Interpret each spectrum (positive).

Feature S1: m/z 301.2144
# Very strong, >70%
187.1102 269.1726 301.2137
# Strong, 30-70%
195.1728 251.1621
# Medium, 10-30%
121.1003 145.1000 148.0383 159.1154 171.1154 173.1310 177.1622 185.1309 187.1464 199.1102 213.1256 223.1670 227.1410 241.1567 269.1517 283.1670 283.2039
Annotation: Composition C20H29O2+; not identified further. (p = 1.00). Elutes at 9.4 min.
Ranked candidates for C20H28O2 [M+H]+: dehydroabietic acid, CC(C)c1ccc2c(c1)CCC1C(C)(C(=O)O)CCCC21C (0.25); CC(C)c1ccc2c(c1)C(O)CC1C(C)(C=O)CCCC21C (0.07); something else (0.68)
Peak formulas, by exact mass: 121.1003 C9H13+; 145.1000 C11H13+; 159.1154 C12H15+; 171.1154 C13H15+; 173.1310 C13H17+; 177.1622 C13H21+; 185.1309 C14H17+; 187.1102 C13H15O+; 187.1464 C14H19+; 195.1728 C13H23O+; 199.1102 C14H15O+; 213.1256 C15H17O+ (C5H12O lost); 223.1670 C14H23O2+ (C6H6 lost); 227.1410 C16H19O+ (C4H10O lost); 241.1567 C17H21O+ (C3H8O lost); 283.2039 C20H27O+ (H2O lost); 301.2137 C20H29O2+ precursor

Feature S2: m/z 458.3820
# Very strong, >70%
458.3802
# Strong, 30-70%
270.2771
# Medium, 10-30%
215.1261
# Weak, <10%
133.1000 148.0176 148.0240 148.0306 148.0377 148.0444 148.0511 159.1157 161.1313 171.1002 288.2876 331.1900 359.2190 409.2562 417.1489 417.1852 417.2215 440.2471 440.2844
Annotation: Ranked ion formulas (unconfirmed): C26H52NO5+ (58% of fragment height). Assuming C26H52NO5+: assigned ions: 288.2876 C17H38NO2+, 270.2771 C17H36NO+, 215.1261 C11H19O4+, 171.1002 C9H15O3+, 133.1000 C10H13+. Elutes at 9.0 min.

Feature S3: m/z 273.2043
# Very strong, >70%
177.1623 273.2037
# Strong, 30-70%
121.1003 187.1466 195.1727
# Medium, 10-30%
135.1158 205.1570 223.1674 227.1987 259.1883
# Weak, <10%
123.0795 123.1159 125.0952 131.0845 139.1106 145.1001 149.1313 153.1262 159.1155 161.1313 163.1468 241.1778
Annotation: [M+H]+ of C15H28O4; a weak lead is 14-methoxy-14-oxotetradecanoic acid, COC(=O)CCCCCCCCCCCCC(=O)O or something close to it. Class: Fatty Acyls. (p = 0.52). Elutes at 9.3 min.
Ranked candidates for C15H28O4 [M+H]+: 14-methoxy-14-oxotetradecanoic acid, COC(=O)CCCCCCCCCCCCC(=O)O (0.14); Pentadecanedioic acid, O=C(O)CCCCCCCCCCCCCC(=O)O (0.05); something else (0.81)
Peak formulas, by exact mass: 121.1003 C9H13+; 125.0952 C8H13O+; 131.0845 C10H11+; 135.1158 C10H15+; 139.1106 C9H15O+; 145.1001 C11H13+; 159.1155 C12H15+; 163.1468 C12H19+; 177.1623 C13H21+ (C2H8O4 lost); 187.1466 C14H19+ (CH10O4 lost); 195.1727 C13H23O+ (C2H6O3 lost); 205.1570 C14H21O+ (CH8O3 lost); 223.1674 C14H23O2+ (CH6O2 lost); 227.1987 C14H27O2+ (CH2O2 lost); 241.1778 C14H25O3+ (CH4O lost); 259.1883 C14H27O4+ (CH2 lost); 273.2037 C15H29O4+ precursor

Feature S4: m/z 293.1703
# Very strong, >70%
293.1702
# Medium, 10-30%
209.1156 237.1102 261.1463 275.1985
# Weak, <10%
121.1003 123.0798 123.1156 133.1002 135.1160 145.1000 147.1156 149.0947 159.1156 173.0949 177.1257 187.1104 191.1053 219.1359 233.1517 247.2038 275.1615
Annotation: C15H26NaO4+; most likely C15H26O4 as [M+Na]+. No structure assigned. This ion alone may not settle the call. (p = 0.77). Elutes at 9.2 min.
Peak formulas, by exact mass: 121.1003 C9H13+; 123.0798 C8H11O+; 123.1156 C9H15+; 133.1002 C10H13+; 135.1160 C10H15+; 145.1000 C11H13+; 147.1156 C11H15+; 149.0947 C10H13O+; 159.1156 C12H15+; 173.0949 C12H13O+; 177.1257 C12H17O+; 187.1104 C13H15O+; 191.1053 C12H15O2+; 209.1156 C12H17O3+ (C3H9NaO lost); 219.1359 C14H19O2+ (CH7NaO2 lost); 233.1517 C15H21O2+ (H5NaO2 lost); 293.1702 C15H26NaO4+ precursor

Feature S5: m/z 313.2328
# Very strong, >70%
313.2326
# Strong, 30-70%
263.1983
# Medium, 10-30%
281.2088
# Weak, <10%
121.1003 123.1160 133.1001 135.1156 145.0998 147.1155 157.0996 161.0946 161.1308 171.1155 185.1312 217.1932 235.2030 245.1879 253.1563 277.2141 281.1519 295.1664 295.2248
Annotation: No annotation. Elutes at 9.5 min.

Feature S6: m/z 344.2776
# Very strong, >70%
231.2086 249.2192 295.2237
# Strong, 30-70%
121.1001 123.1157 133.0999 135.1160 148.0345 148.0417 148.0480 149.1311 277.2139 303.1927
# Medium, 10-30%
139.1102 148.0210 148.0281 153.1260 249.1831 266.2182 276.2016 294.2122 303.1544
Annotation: Best ion formula, uncertain: C19H38NO4+. (p = 0.87). Elutes at 9.5 min.
Peak formulas, by exact mass: 121.1001 C9H13+; 123.1157 C9H15+; 133.0999 C10H13+; 135.1160 C10H15+; 139.1102 C9H15O+; 149.1311 C11H17+; 153.1260 C10H17O+; 231.2086 C17H27+; 249.1831 C16H25O2+ (C3H13NO2 lost); 249.2192 C17H29O+ (C2H9NO3 lost); 277.2139 C18H29O2+ (CH9NO2 lost); 295.2237 C18H31O3+ (CH7NO lost)

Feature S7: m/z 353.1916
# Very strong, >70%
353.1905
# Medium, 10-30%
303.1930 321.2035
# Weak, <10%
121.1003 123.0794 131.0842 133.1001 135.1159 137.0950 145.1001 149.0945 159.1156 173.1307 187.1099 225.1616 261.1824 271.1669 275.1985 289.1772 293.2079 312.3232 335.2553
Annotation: Best ion formula, uncertain: C17H30NaO6+. This ion alone may not settle the call. (p = 0.58). Elutes at 9.2 min.
Peak formulas, by exact mass: 121.1003 C9H13+; 123.0794 C8H11O+; 131.0842 C10H11+; 133.1001 C10H13+; 135.1159 C10H15+; 137.0950 C9H13O+; 145.1001 C11H13+; 149.0945 C10H13O+; 159.1156 C12H15+; 173.1307 C13H17+; 187.1099 C13H15O+; 261.1824 C17H25O2+ (H5NaO4 lost); 353.1905 C17H30NaO6+ precursor

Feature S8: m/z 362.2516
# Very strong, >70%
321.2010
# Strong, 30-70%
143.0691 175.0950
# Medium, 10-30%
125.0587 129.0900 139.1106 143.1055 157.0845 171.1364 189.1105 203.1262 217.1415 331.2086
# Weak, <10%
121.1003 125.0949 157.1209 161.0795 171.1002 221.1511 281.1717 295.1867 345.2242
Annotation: C18H36NO6+; most likely C18H32O6 as [M+NH4]+. No structure assigned. (p = 0.83). Elutes at 9.5 min.
Peak formulas, by exact mass: 121.1003 C9H13+; 125.0587 C7H9O2+; 125.0949 C8H13O+; 129.0900 C7H13O2+; 139.1106 C9H15O+; 143.0691 C7H11O3+; 143.1055 C8H15O2+; 157.0845 C8H13O3+; 161.0795 C7H13O4+; 171.1002 C9H15O3+; 171.1364 C10H19O2+; 175.0950 C8H15O4+; 189.1105 C9H17O4+; 203.1262 C10H19O4+; 217.1415 C11H21O4+; 281.1717 C16H25O4+ (C2H11NO2 lost); 331.2086 C17H31O6+ (CH5N lost); 345.2242 C18H33O6+ (NH3 lost)

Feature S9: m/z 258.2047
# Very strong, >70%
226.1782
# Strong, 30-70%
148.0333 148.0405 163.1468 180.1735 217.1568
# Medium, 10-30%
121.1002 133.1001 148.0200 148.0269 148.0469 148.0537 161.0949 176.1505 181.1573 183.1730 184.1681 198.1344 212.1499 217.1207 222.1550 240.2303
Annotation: C14H28NO3+; most likely C14H27NO3 as [M+H]+. No structure assigned. Elutes at 9.1 min.

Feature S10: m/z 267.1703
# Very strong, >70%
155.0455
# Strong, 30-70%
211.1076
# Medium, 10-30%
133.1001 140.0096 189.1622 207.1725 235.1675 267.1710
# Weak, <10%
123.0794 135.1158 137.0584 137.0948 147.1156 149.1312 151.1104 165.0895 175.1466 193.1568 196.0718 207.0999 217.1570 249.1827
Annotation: Best ion formula, uncertain: C12H28O4P+. This spectrum alone may not be enough to confirm it. (p = 0.71). Elutes at 9.4 min.
Ranked candidates for C12H27O4P [M+H]+: Tributyl phosphate, CCCCOP(=O)(OCCCC)OCCCC (0.29); something else (0.71)
Peak formulas, by exact mass: 123.0794 C8H11O+; 133.1001 C10H13+; 135.1158 C10H15+; 137.0948 C9H13O+; 147.1156 C11H15+; 149.1312 C11H17+; 151.1104 C10H15O+; 155.0455 C4H12O4P+; 211.1076 C8H20O4P+ (C4H8 lost); 267.1710 C12H28O4P+ precursor

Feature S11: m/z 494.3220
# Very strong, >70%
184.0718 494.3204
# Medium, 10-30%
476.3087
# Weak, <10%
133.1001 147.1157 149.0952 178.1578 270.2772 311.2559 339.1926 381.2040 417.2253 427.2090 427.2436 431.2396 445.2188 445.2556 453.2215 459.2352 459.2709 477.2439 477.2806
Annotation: Tentatively the lipid LPC 16:1 (C24H48NO7P, [M+H]+). (p = 0.50). Elutes at 9.1 min.
Peak formulas, by exact mass: 184.0718 C5H15NO4P+; 476.3087 C24H47NO6P+ (H2O lost); 494.3204 C24H49NO7P+ precursor

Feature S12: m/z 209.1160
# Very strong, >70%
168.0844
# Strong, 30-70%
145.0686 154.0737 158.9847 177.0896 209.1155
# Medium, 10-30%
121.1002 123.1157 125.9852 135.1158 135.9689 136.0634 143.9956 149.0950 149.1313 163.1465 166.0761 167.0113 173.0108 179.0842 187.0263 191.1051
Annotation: Best ion formula, uncertain: C12H17O3+. Elutes at 9.2 min.

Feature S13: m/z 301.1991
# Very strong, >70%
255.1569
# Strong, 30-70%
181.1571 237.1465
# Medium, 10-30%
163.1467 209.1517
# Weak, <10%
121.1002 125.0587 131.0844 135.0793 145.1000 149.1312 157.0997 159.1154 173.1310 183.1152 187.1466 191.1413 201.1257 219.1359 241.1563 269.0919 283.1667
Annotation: C16H29O5+; most likely C16H28O5 as [M+H]+. No structure assigned. (p = 0.83). Elutes at 9.1 min.
Peak formulas, by exact mass: 121.1002 C9H13+; 131.0844 C10H11+; 149.1312 C11H17+; 159.1154 C12H15+; 163.1467 C12H19+; 173.1310 C13H17+; 181.1571 C12H21O+; 191.1413 C13H19O+; 201.1257 C14H17O+; 209.1517 C13H21O2+ (C3H8O3 lost); 219.1359 C14H19O2+ (C2H10O3 lost); 237.1465 C14H21O3+ (C2H8O2 lost); 255.1569 C14H23O4+ (C2H6O lost)

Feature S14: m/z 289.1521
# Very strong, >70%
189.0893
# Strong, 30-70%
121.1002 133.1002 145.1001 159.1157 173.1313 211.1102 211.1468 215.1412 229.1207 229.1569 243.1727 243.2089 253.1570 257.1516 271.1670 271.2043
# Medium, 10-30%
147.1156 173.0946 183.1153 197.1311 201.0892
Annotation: Fragments with one fitting formula: 173.1313 C13H17+, 159.1157 C12H15+, 147.1156 C11H15+, 145.1001 C11H13+, 133.1002 C10H13+, 121.1002 C9H13+. Elutes at 9.4 min.

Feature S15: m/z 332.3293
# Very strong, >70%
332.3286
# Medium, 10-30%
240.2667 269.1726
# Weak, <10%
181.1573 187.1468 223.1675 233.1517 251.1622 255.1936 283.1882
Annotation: Likely Benzyl-dimethyl-tetradecylammonium, CCCCCCCCCCCCCC[N+](C)(C)Cc1ccccc1 or a close isomer (C23H42N, [M]+). Class: Benzene and substituted derivatives. (p = 0.83). Elutes at 9.2 min.
Ranked candidates for C23H42N [M]+: Benzyl-dimethyl-tetradecylammonium, CCCCCCCCCCCCCC[N+](C)(C)Cc1ccccc1 (0.83); something else (0.17)
Peak formulas, by exact mass: 240.2667 C16H34N+ (C7H8 lost); 332.3286 C23H42N+ precursor

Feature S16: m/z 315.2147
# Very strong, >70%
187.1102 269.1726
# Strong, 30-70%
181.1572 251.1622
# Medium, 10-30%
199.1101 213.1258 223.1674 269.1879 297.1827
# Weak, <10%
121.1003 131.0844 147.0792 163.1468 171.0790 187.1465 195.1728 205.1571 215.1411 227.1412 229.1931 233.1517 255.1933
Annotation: C17H31O5+; most likely C17H30O5 as [M+H]+. No structure assigned. (p = 0.87). Elutes at 9.2 min.
Peak formulas, by exact mass: 121.1003 C9H13+; 131.0844 C10H11+; 147.0792 C10H11O+; 163.1468 C12H19+; 171.0790 C12H11O+; 181.1572 C12H21O+; 187.1465 C14H19+; 195.1728 C13H23O+; 199.1101 C14H15O+; 205.1571 C14H21O+; 213.1258 C15H17O+; 215.1411 C15H19O+; 223.1674 C14H23O2+ (C3H8O3 lost); 227.1412 C16H19O+ (CH12O4 lost); 233.1517 C15H21O2+ (C2H10O3 lost); 251.1622 C15H23O3+ (C2H8O2 lost); 255.1933 C15H27O3+ (C2H4O2 lost); 269.1726 C15H25O4+ (C2H6O lost)

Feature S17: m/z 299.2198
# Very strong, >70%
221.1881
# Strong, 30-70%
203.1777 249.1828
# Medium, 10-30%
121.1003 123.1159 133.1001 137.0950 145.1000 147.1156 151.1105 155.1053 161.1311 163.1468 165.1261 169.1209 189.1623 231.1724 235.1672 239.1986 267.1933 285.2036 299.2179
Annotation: Tentatively the lipid FA 16:2;O2 methyl ester (C17H30O4, [M+H]+). (p = 0.54). Elutes at 9.3 min.
Peak formulas, by exact mass: 121.1003 C9H13+; 123.1159 C9H15+; 133.1001 C10H13+; 137.0950 C9H13O+; 145.1000 C11H13+; 147.1156 C11H15+; 151.1105 C10H15O+; 155.1053 C9H15O2+; 161.1311 C12H17+; 163.1468 C12H19+; 165.1261 C11H17O+; 169.1209 C10H17O2+; 189.1623 C14H21+; 203.1777 C15H23+ (C2H8O4 lost); 221.1881 C15H25O+ (C2H6O3 lost); 231.1724 C16H23O+ (CH8O3 lost); 235.1672 C15H23O2+ (C2H8O2 lost); 239.1986 C15H27O2+ (C2H4O2 lost); 249.1828 C16H25O2+ (CH6O2 lost); 267.1933 C16H27O3+ (CH4O lost); 285.2036 C16H29O4+ (CH2 lost); 299.2179 C17H31O4+ precursor

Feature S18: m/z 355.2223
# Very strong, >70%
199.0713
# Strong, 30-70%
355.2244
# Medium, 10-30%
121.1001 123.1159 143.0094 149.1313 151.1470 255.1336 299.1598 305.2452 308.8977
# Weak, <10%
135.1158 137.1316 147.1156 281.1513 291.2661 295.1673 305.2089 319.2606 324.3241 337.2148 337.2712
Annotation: Mass differences fit C4H8 to 299.1598. Ranked ion formulas (unconfirmed): C16H36O6P+ (63% of fragment height); C21H32NaO3+ (67% of fragment height). Top candidate: [M+H]+ of C16H35O6P. Assuming C16H36O6P+: fragments: 299.1598 C12H28O6P+, 255.1336 C10H24O5P+, 199.0713 C6H16O5P+, 151.1470 C11H19+, 149.1313 C11H17+, 147.1156 C11H15+, 143.0094 C2H8O5P+, 137.1316 C10H17+, 135.1158 C10H15+, 123.1159 C9H15+, 121.1001 C9H13+. Elutes at 9.6 min.

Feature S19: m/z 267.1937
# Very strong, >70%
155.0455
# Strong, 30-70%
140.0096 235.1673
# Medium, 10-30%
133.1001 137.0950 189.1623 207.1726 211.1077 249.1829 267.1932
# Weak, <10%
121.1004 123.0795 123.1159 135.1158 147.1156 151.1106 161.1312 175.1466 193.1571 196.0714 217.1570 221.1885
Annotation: Composition C16H27O3+; not identified further. Much of the strong signal is not assigned to this ion. Elutes at 9.4 min.

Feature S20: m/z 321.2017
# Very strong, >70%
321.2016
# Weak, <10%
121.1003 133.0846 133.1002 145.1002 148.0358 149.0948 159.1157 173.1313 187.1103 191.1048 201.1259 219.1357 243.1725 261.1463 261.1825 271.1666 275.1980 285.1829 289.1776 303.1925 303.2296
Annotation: Composition C17H30NaO4+; not identified further. This ion alone may not settle the call. (p = 0.97). Elutes at 9.1 min.
Peak formulas, by exact mass: 121.1003 C9H13+; 133.1002 C10H13+; 145.1002 C11H13+; 149.0948 C10H13O+; 159.1157 C12H15+; 173.1313 C13H17+; 201.1259 C14H17O+; 219.1357 C14H19O2+; 243.1725 C17H23O+ (H7NaO3 lost); 261.1825 C17H25O2+ (H5NaO2 lost); 321.2016 C17H30NaO4+ precursor

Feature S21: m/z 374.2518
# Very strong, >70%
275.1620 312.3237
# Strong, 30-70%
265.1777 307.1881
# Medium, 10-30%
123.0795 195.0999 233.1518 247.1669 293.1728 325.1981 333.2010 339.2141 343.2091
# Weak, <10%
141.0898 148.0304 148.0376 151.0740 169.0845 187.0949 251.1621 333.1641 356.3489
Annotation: C19H36NO6+; most likely C19H32O6 as [M+NH4]+. No structure assigned. (p = 0.73). Elutes at 9.0 min.
Peak formulas, by exact mass: 123.0795 C8H11O+; 141.0898 C8H13O2+; 151.0740 C9H11O2+; 169.0845 C9H13O3+; 187.0949 C9H15O4+; 195.0999 C11H15O3+; 247.1669 C16H23O2+; 265.1777 C16H25O3+; 275.1620 C17H23O3+ (C2H13NO3 lost); 293.1728 C17H25O4+ (C2H11NO2 lost); 307.1881 C18H27O4+ (CH9NO2 lost); 325.1981 C18H29O5+ (CH7NO lost); 339.2141 C19H31O5+ (H2O + NH3 lost); 343.2091 C18H31O6+ (CH5N lost)

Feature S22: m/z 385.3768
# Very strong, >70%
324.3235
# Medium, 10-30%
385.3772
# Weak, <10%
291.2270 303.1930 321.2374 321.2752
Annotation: Ranked ion formulas (unconfirmed): C23H49N2O2+ (56% of fragment height). Elutes at 9.5 min.

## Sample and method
Listed for the study as a whole: Synechococcus, environmental samples
Instrument: Orbitrap Fusion
Preparation in this study: Solid-phase extraction (PPL) of marine DOM; LC-MS/MS in positive mode on an Orbitrap Fusion.
Material: marine DOM (PPL extract)
Method: positive mode MS2, Orbitrap Fusion
Study: DOM Interlab-LCMS 2021 - lab20
Tags: DOM, Inter-Lab study
MassIVE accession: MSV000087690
